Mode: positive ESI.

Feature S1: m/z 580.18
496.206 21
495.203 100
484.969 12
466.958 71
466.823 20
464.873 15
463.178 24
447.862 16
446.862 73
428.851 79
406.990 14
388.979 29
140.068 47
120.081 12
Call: Fragments with one fitting formula: 120.081 C8H10N+. Retention 8.2 min.

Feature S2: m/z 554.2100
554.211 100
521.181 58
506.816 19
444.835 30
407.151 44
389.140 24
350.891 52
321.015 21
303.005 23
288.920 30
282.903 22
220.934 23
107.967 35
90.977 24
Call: Unassigned. Retention 8.0 min.

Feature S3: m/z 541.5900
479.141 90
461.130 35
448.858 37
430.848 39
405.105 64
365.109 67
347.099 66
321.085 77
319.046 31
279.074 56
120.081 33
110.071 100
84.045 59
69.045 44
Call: Fragments with one fitting formula: 110.071 C5H8N3+, 84.045 C4H6NO+, 69.045 C3H5N2+. Retention 7.9 min.

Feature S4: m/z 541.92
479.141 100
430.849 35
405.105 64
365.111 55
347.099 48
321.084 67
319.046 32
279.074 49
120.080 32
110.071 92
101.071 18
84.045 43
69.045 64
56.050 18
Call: Fragments with one fitting formula: 110.071 C5H8N3+, 84.045 C4H6NO+, 69.045 C3H5N2+. Retention 8.0 min.

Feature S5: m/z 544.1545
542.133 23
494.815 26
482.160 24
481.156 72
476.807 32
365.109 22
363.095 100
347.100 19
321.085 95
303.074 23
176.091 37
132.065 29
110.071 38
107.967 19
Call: Fragments with one fitting formula: 110.071 C5H8N3+. Retention 8.0 min.

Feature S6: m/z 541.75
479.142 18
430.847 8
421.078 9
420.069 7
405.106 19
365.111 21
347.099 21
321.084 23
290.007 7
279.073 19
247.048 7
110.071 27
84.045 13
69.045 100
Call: Fragments with one fitting formula: 110.071 C5H8N3+, 84.045 C4H6NO+, 69.045 C3H5N2+. Retention 8.2 min.

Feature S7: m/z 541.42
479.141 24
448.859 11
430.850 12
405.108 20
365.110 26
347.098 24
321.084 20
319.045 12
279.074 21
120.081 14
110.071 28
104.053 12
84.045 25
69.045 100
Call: Fragments with one fitting formula: 110.071 C5H8N3+, 84.045 C4H6NO+, 69.045 C3H5N2+. Retention 8.2 min.

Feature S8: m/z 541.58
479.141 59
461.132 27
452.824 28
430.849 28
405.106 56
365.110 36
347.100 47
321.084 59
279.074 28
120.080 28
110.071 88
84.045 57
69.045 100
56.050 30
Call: Fragments with one fitting formula: 110.071 C5H8N3+, 84.045 C4H6NO+, 69.045 C3H5N2+. Retention 8.1 min.

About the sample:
Species: Nostoc punctiforme
Acquired on: Q Exactive
Study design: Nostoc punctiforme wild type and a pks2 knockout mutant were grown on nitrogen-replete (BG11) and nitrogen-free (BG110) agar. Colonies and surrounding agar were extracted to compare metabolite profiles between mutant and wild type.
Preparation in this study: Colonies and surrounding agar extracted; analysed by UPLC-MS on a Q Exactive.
Extract: colony and surrounding agar
Strain: ATCC 29133 (PCC 73102)
Genotype: wild type
Dataset: Nostoc punctiforme ATCC 29133
Accession: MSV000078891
